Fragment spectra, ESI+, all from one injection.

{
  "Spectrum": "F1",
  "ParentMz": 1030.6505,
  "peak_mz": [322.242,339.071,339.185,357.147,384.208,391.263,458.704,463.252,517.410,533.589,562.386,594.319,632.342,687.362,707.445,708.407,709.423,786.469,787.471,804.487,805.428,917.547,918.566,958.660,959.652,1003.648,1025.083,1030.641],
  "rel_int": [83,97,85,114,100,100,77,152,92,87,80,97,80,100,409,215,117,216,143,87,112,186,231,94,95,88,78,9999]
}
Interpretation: Best ion formula, uncertain: C51H89N7NaO13+. This ion alone may not settle the call. Confidence 0.65. Retention time: 1732 s.

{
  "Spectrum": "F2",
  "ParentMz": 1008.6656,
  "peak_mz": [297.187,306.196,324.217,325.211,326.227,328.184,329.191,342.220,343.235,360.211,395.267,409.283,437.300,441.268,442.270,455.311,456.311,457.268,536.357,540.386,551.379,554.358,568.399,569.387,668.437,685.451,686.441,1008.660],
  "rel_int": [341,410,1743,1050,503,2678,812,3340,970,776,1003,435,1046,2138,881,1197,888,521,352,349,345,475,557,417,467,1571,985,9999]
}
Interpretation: Ion C51H90N7O13+, likely [M+H]+ of C51H89N7O13; structure open. Confidence 0.93. Retention time: 1734 s.
Possible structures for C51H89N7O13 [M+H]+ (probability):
- Surfactin A, CC(C)CCCCCCCC1CC(=O)NC(CCC(=O)O)C(=O)NC(CC(C)C)C(=O)NC(CC(C)C)C(=O)NC(C(C)C)C(=O)NC(CC(=O)O)C(=O)NC(CC(C)C)C(=O)NC(CC(C)C)C(=O)O1 (0.09)
- CCC(C)C1NC(=O)C(CC(C)C)NC(=O)C(CC(=O)O)NC(=O)C(C(C)C)NC(=O)C(CC(C)C)NC(=O)C(CC(C)C)NC(=O)C(CCC(=O)O)NC(=O)CC(CCCCCCCC(C)C)OC1=O (0.03)
- none of these (0.88)
Assigned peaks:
- 306.196: C20H24N3+
- 1008.660: precursor

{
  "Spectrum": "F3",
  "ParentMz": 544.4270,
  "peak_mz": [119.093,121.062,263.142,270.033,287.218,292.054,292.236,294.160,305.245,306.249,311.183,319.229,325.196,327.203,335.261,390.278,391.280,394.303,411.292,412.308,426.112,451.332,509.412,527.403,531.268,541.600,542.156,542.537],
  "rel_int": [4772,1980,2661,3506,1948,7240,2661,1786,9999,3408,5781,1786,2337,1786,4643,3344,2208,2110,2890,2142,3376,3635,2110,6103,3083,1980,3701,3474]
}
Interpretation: Best ion formula, uncertain: C30H58NO7+. This scan alone may not settle the call. Some main peaks are unassigned, so the spectrum may be mixed. Retention time: 1741 s.

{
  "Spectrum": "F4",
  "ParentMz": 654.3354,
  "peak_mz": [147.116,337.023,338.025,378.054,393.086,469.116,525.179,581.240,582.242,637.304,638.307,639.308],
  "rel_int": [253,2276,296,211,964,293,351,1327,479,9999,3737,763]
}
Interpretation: [M+NH4]+ of C33H50O8P2; best candidate, uncertain: CC(C)(C)c1ccc(OP2(=O)OCC3(CO2)COP(=O)(Oc2ccc(C(C)(C)C)cc2C(C)(C)C)OC3)c(C(C)(C)C)c1. Confidence 0.60. Retention time: 1748 s.
Possible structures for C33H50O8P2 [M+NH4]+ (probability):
- CC(C)(C)c1ccc(OP2(=O)OCC3(CO2)COP(=O)(Oc2ccc(C(C)(C)C)cc2C(C)(C)C)OC3)c(C(C)(C)C)c1 (0.60)
- none of these (0.40)
Assigned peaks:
- 393.086: C15H23O8P2+
- 581.240: C29H43O8P2+ (loss of C4H11N)
- 637.304: C33H51O8P2+ (loss of NH3)

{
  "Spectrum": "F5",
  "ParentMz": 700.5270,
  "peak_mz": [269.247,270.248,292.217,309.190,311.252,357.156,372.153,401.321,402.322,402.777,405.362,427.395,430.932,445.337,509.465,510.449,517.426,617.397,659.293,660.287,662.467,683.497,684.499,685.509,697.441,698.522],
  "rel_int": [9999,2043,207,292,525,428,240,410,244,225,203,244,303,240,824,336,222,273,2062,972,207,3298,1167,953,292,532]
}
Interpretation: Losses from the precursor: NH3 to 683.497. Ranked ion formulas (unconfirmed): C39H75NO7P+ 0.46. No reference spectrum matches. Retention time: 1755 s.

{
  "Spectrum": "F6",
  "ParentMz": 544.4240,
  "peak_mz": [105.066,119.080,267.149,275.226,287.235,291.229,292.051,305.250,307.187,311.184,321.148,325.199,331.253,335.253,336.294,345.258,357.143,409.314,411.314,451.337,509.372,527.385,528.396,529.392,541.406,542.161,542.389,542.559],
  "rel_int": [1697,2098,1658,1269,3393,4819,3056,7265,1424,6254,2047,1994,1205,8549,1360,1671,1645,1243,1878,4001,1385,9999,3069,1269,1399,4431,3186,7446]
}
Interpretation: Best ion formula, uncertain: C30H58NO7+. This scan alone may not settle the call. Some main peaks are unassigned, so the spectrum may be mixed. Retention time: 1757 s.

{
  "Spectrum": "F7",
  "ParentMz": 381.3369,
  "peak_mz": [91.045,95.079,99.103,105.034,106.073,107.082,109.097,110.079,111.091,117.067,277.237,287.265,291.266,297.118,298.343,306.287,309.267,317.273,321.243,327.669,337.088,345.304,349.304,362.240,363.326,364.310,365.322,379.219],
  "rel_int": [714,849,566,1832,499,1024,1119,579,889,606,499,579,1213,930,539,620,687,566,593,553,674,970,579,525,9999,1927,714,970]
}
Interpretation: Losses from the precursor: H2O to 363.326. Ranked ion formulas (unconfirmed): C24H45O3+ 0.75. Under C24H45O3+: peaks explained: 363.326 C24H43O2+, 291.266 C20H35O+, 105.034 C7H5O+. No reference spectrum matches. Retention time: 1762 s.

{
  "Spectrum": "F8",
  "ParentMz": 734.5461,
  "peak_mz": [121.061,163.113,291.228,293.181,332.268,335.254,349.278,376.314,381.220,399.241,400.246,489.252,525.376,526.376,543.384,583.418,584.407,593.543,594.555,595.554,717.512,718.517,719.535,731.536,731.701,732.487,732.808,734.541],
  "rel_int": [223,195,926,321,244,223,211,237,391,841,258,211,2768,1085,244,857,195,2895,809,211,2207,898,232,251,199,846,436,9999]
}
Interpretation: Losses from the precursor: NH3 to 717.512. Ranked ion formulas (unconfirmed): C43H77NO6P+ 0.11. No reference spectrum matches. Retention time: 1777 s.

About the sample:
Sample origin: Bacteria (unidentified marine isolate)
MS platform: micrOTOF-Q II
Medium: A1 liquid medium
Insecticidal activity class: B
Extract: ethyl acetate
Method: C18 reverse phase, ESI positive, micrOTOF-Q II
Material: bacterial culture extract
Data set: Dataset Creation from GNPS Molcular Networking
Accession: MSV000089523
